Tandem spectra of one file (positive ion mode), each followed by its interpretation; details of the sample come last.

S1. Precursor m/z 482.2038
- short (≤ 10 %): 366.1586, 348.1032, 285.0520, 266.0089, 257.2368, 123.9399, 84.0808 [C5H10N+], 70.0651 [C4H8N+]
- medium (10–50 %): 482.2032 [C24H28N5O6+ precursor], 394.1046 [C20H16N3O6+], 349.0833 [C19H13N2O5+], 89.1072 [C4H13N2+]
- tall (> 50 %): 366.1096, 72.0806 [C4H10N+]
Best ion formula, uncertain: C24H28N5O6+. Elutes at 218 s.

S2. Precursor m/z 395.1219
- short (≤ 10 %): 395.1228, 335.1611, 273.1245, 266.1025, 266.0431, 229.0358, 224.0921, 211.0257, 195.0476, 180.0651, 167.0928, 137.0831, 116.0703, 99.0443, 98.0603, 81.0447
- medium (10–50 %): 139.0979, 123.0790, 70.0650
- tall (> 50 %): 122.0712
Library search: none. No confident formula. By mass alone: 139.0979 C6H11N4+, 122.0712 C6H8N3+, 81.0447 C4H5N2+, 70.0650 C4H8N+. Commonly read as 70.0650 (proline immonium), though other structures fit. Elutes at 223 s.

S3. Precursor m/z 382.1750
- short (≤ 10 %): 279.1129 [C17H15N2O2+], 225.8901, 219.7987, 170.0610 [C11H8NO+], 153.1193, 110.0713 [C5H8N3+], 86.0964 [C5H12N+]
- medium (10–50 %): 382.1781 [C19H25N3NaO4+ precursor], 267.1135 [C16H15N2O2+], 235.1074 [C12H15N2O3+], 70.0654 [C4H8N+]
- tall (> 50 %): 285.1242 [C16H17N2O3+], 188.0697 [C11H10NO2+], 138.0536
[M+Na]+ of C19H25N3O4; probably Phe-Pro-Pro, NC(Cc1ccccc1)C(=O)N1CCCC1C(=O)N1CCCC1C(=O)O or a near isomer. Elutes at 218 s.
Ranked candidates for C19H25N3O4 [M+Na]+: Phe-Pro-Pro, NC(Cc1ccccc1)C(=O)N1CCCC1C(=O)N1CCCC1C(=O)O 0.74; none of these 0.26

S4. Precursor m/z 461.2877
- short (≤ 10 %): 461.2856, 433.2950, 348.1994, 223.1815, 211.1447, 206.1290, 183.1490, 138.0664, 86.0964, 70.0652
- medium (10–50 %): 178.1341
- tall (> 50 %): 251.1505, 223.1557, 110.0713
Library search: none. Ranked ion formulas (unconfirmed): C23H37N6O4+ 0.24. By mass alone: 110.0713 C5H8N3+, 86.0964 C5H12N+, 70.0652 C4H8N+. Commonly read as 110.0713 (histidine immonium), though other structures fit. Elutes at 224 s.

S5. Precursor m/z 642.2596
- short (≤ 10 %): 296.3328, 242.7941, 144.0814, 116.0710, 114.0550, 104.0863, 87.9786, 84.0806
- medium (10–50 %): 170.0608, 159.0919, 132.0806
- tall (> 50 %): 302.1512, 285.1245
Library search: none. No confident formula. By mass alone: 159.0919 C10H11N2+, 132.0806 C9H10N+, 116.0710 C5H10NO2+, 114.0550 C5H8NO2+, 84.0806 C5H10N+. Commonly read as 159.0919 (tryptophan immonium), though other structures fit. Elutes at 216 s.

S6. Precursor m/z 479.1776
- short (≤ 10 %): 362.1331, 245.1030, 213.7761, 119.9105, 70.0650 [C4H8N+]
- medium (10–50 %): 379.1628 [C19H25NO7+•], 378.1548 [C19H24NO7+], 243.0879 [C12H11N4O2+]
- tall (> 50 %): 244.0958 [C12H12N4O2+•]
Best ion formula, uncertain: C21H27N4O9+. Elutes at 220 s.

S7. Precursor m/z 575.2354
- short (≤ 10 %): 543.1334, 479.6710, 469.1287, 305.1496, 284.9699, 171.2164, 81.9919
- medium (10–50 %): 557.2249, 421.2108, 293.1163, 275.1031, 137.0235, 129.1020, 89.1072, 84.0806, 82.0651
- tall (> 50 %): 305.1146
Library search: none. No confident formula. Losses from the precursor: H2O to 557.2249. By mass alone: 129.1020 C6H13N2O+, 89.1072 C4H13N2+, 84.0806 C5H10N+, 82.0651 C5H8N+. Commonly read as 84.0806 (lysine or pipecolate immonium), though other structures fit. Elutes at 221 s.

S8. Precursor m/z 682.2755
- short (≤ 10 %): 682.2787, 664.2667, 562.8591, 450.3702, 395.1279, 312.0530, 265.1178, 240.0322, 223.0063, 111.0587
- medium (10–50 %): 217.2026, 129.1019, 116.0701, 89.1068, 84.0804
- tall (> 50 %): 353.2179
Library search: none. Ranked ion formulas (unconfirmed): C38H40N3O9+ 0.09. By mass alone: 129.1019 C6H13N2O+, 116.0701 C5H10NO2+, 89.1068 C4H13N2+, 84.0804 C5H10N+. Commonly read as 84.0804 (lysine or pipecolate immonium), though other structures fit. Elutes at 220 s.

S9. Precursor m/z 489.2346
- short (≤ 10 %): 414.6586, 401.1369, 241.8344, 217.2032 [C10H25N4O+], 215.1390, 205.9771, 183.1492 [C10H19N2O+], 166.0524, 137.0239 [C7H5O3+ (piece *C(=O)c1cccc(O)c1O)], 129.1022 [C6H13N2O+], 127.1628, 98.0162, 89.0598, 70.0650 [C4H8N+]
- medium (10–50 %): 489.2341 [C24H33N4O7+ precursor], 353.2195, 220.0977 [C12H14NO3+], 89.1072 [C4H13N2+ (piece *NCCCCN)]
- tall (> 50 %): 84.0807 [C5H10N+], 72.0807 [C4H10N+ (piece *CCCCN)]
[M+H]+ of C24H32N4O7, probably Cepaciachelin, NCCCCNC(=O)C(CCCCNC(=O)c1cccc(O)c1O)NC(=O)c1cccc(O)c1O. Likely class: Benzene and substituted derivatives. Elutes at 213 s.
Ranked candidates for C24H32N4O7 [M+H]+: Cepaciachelin, NCCCCNC(=O)C(CCCCNC(=O)c1cccc(O)c1O)NC(=O)c1cccc(O)c1O 0.72; none of these 0.28

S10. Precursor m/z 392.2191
- short (≤ 10 %): 295.1660 [C15H23N2O4+], 261.1237 [C14H17N2O3+], 129.1020, 122.0710 [C6H8N3+], 84.0805, 72.0805 [C4H10N+]
- medium (10–50 %): 233.1287 [C13H17N2O2+], 136.0755 [C8H10NO+]
- tall (> 50 %): 70.0648 [C4H8N+]
[M+H]+ of C20H29N3O5; a weak lead is Pro-Tyr-Ile, CCC(C)C(NC(=O)C(Cc1ccc(O)cc1)NC(=O)C1CCCN1)C(=O)O or something close to it. Elutes at 222 s.
Ranked candidates for C20H29N3O5 [M+H]+: Pro-Tyr-Leu, CC(C)CC(NC(=O)C(Cc1ccc(O)cc1)NC(=O)C1CCCN1)C(=O)O 0.22; Pro-Tyr-Ile, CCC(C)C(NC(=O)C(Cc1ccc(O)cc1)NC(=O)C1CCCN1)C(=O)O 0.16; none of these 0.62

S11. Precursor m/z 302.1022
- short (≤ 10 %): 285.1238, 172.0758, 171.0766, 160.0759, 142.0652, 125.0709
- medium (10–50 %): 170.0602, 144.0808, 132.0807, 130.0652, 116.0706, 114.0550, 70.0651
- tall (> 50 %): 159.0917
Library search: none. Ranked ion formulas (unconfirmed): C11H17ClN5O3+ 0.10. Losses from the precursor: C5H8O4 to 170.0602. By mass alone: 159.0917 C10H11N2+, 144.0808 C10H10N+, 132.0807 C9H10N+, 130.0652 C9H8N+, 125.0709 C6H9N2O+, 116.0706 C5H10NO2+, 114.0550 C5H8NO2+, 70.0651 C4H8N+. Commonly read as 159.0917 (tryptophan immonium), 130.0652 (indole methylene), 70.0651 (proline immonium), though other structures fit. Elutes at 218 s.

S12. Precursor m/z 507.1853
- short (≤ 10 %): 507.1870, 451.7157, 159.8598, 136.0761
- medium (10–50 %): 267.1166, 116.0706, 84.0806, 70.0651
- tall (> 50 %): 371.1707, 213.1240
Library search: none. No confident formula. By mass alone: 136.0761 C8H10NO+, 116.0706 C5H10NO2+, 84.0806 C5H10N+, 70.0651 C4H8N+. Commonly read as 70.0651 (proline immonium), though other structures fit. Elutes at 224 s.

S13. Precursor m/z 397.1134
- short (≤ 10 %): 397.1167, 351.2058, 307.0832, 266.1158, 265.0724 [C14H9N4O2+], 183.0780, 155.0327
- medium (10–50 %): 229.1571, 183.1508
- tall (> 50 %): 70.0654 [C4H8N+]
C17H18N4NaO6+; most likely C17H18N4O6 as [M+Na]+. No structure assigned. Likely class: Pteridines and derivatives. Another ion of the same compound would help confirm this. Elutes at 213 s.

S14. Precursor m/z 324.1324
- short (≤ 10 %): 260.1113, 234.1192, 227.1051, 214.8812, 210.0537, 204.8017, 182.0576 [C10H9NNaO+], 181.0743 [C10H10N2Na+], 159.0909 [C10H11N2+], 150.0553, 137.0223, 121.0840, 120.0801 [C8H10N+], 112.0581, 111.0550 [C5H7N2O+], 104.0574, 96.0053 [C2H3NNaO2+], 84.0801, 70.0649
- medium (10–50 %): 324.1320 [C16H19N3NaO3+ precursor]
- tall (> 50 %): 227.0791 [C11H12N2NaO2+], 138.0521 [C5H9NNaO2+]
[M+Na]+ of C16H19N3O3; a weak lead is prolyltryptophan, O=C(O)C(Cc1c[nH]c2ccccc12)NC(=O)C1CCCN1 or something close to it. Likely class: Carboxylic acids and derivatives. Elutes at 215 s.
Ranked candidates for C16H19N3O3 [M+Na]+: prolyltryptophan, O=C(O)C(Cc1c[nH]c2ccccc12)NC(=O)C1CCCN1 0.55; none of these 0.45

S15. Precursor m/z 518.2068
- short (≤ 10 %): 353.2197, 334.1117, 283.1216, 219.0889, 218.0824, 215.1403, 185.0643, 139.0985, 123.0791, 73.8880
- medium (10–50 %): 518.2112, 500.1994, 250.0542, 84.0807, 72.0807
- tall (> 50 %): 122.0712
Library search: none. No confident formula. By mass alone: 122.0712 C6H8N3+, 84.0807 C5H10N+, 72.0807 C4H10N+. Elutes at 220 s.

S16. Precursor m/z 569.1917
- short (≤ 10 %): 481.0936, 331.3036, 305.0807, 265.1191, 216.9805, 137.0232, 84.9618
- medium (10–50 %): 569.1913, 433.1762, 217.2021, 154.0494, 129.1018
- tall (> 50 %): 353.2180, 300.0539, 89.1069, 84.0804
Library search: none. No confident formula. By mass alone: 89.1069 C4H13N2+, 84.0804 C5H10N+. Commonly read as 84.0804 (lysine or pipecolate immonium), though other structures fit. Elutes at 216 s.

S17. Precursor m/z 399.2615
- short (≤ 10 %): 284.1404, 267.1128, 256.1452, 242.0804, 239.1184, 213.1459, 199.1807 [C11H23N2O+], 189.1234 [C8H17N2O3+], 132.0807, 125.0707, 122.0713, 84.0807
- medium (10–50 %): 213.1239 [C10H17N2O3+], 211.1447 [C11H19N2O2+], 170.0604 [C11H8NO+], 159.0918 [C10H11N2+], 130.0651 [C9H8N+], 116.0705 [C5H10NO2+], 86.0963 [C5H12N+]
- tall (> 50 %): 183.1495 [C10H19N2O+], 70.0650 [C4H8N+]
Best ion formula, uncertain: C19H35N4O5+. This scan alone may not settle the call. Elutes at 222 s.

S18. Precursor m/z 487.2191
- short (≤ 10 %): 398.1353, 291.0977, 289.1555, 263.1032, 262.1193, 223.1079 [C11H15N2O3+], 197.1286 [C10H17N2O2+], 152.0343, 137.0235, 136.0393, 129.1022 [C6H13N2O+], 128.0706 [C6H10NO2+], 127.0867
- medium (10–50 %): 487.2187 [C24H31N4O7+ precursor], 351.2030 [C17H27N4O4+], 235.1082 [C12H15N2O3+], 206.0815 [C11H12NO3+], 180.1022 [C10H14NO2+], 84.0807 [C5H10N+], 70.0651 [C4H8N+]
- tall (> 50 %): 72.0807 [C4H10N+]
C24H31N4O7+; most likely C24H30N4O7 as [M+H]+. No structure assigned. Likely class: Benzene and substituted derivatives. Elutes at 223 s.

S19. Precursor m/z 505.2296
- short (≤ 10 %): 505.2340 [C24H33N4O8+ precursor], 417.1332, 369.2163, 281.1147, 265.1213, 236.0928, 153.0193, 137.0246, 129.1030 [C6H13N2O+], 105.1030 [C4H13N2O+], 70.0654
- medium (10–50 %): 353.2225 [C22H29N2O2+], 220.0992 [C15H12N2+•], 217.2045, 89.1078 [C4H13N2+], 88.0762 [C4H10NO+]
- tall (> 50 %): 84.0812 [C5H10N+], 72.0811 [C4H10N+]
C24H33N4O8+; most likely C24H32N4O8 as [M+H]+. No structure assigned. This scan alone may not settle the call. Elutes at 215 s.

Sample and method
Organism: Burkholderia
Acquired on: Orbitrap ID-X
Run details: medium: M9; method: Orbitrap ID-X LC-MS/MS; extract: butanol
Study: Non-targeted LC-MS/MS of culture extract of heterologous lasso peptide production strains
